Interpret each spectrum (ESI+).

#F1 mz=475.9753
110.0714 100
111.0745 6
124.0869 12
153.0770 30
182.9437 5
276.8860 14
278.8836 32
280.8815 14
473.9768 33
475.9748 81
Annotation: Fragments with one fitting formula: 153.0770 C6H9N4O+, 124.0869 C6H10N3+, 110.0714 C5H8N3+. Often a marker: 110.0714 (histidine immonium); isomers are possible. No formula scored well. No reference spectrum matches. Retention time: 6.1 min.

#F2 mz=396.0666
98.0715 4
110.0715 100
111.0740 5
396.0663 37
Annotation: Ion C15H19BrN5O3+, likely [M+H]+ of C15H18BrN5O3; structure open. Retention time: 5.9 min.
Fragment ions: 110.0715 C5H8N3+ | 396.0663 C15H19BrN5O3+ precursor
Possible structures for C15H18BrN5O3 [M+H]+ (probability): COc1ccc(CC(=NO)C(=O)NCCc2c[nH]c(=N)[nH]2)cc1Br (in silico): 0.14 | none of these: 0.86

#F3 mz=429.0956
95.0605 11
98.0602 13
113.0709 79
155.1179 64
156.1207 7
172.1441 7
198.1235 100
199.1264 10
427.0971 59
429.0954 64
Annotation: Fragments with one fitting formula: 172.1441 C8H18N3O+, 155.1179 C8H15N2O+, 113.0709 C5H9N2O+, 98.0602 C5H8NO+, 95.0605 C5H7N2+. Tentative formulas, best first: C20H18ClN4O5+ (score 0.11, explains 70%). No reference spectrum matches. Retention time: 6.1 min.

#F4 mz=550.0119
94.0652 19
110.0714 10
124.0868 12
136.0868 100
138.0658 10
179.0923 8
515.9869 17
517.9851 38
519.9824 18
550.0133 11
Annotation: Mass differences fit CH4O to 517.9851. Fragments with one fitting formula: 138.0658 C6H8N3O+, 136.0868 C7H10N3+, 124.0868 C6H10N3+, 110.0714 C5H8N3+, 94.0652 C6H8N+. No formula scored well. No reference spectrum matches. Retention time: 6.0 min.

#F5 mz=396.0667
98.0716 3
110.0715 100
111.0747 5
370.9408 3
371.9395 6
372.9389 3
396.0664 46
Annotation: Ion C15H19BrN5O3+, likely [M+H]+ of C15H18BrN5O3; structure open. Retention time: 6.0 min.
Fragment ions: 110.0715 C5H8N3+ | 396.0664 C15H19BrN5O3+ precursor
Possible structures for C15H18BrN5O3 [M+H]+ (probability): COc1ccc(CC(=NO)C(=O)NCCc2c[nH]c(=N)[nH]2)cc1Br (in silico): 0.14 | none of these: 0.86

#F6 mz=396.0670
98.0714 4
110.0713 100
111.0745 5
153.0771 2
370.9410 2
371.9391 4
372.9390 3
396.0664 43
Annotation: Ion C15H19BrN5O3+, likely [M+H]+ of C15H18BrN5O3; structure open. Retention time: 6.0 min.
Fragment ions: 110.0713 C5H8N3+ | 396.0664 C15H19BrN5O3+ precursor
Possible structures for C15H18BrN5O3 [M+H]+ (probability): COc1ccc(CC(=NO)C(=O)NCCc2c[nH]c(=N)[nH]2)cc1Br (in silico): 0.14 | none of these: 0.86

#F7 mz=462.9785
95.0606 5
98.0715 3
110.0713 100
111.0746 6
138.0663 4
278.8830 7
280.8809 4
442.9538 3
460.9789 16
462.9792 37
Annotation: Fragments with one fitting formula: 110.0713 C5H8N3+, 95.0606 C5H7N2+. Often a marker: 110.0713 (histidine immonium); isomers are possible. No formula scored well. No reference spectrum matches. Retention time: 5.9 min.

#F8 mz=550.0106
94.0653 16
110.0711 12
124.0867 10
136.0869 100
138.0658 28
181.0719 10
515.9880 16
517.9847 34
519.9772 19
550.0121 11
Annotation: Mass differences fit CH4O to 517.9847. Fragments with one fitting formula: 138.0658 C6H8N3O+, 136.0869 C7H10N3+, 124.0867 C6H10N3+, 110.0711 C5H8N3+, 94.0653 C6H8N+. No formula scored well. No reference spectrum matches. Retention time: 6.0 min.

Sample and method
Organism: Pseudoceratina (sponge)
Extract: dichloromethane-methanol (1:1)
Material: frozen sponge tissue
Method: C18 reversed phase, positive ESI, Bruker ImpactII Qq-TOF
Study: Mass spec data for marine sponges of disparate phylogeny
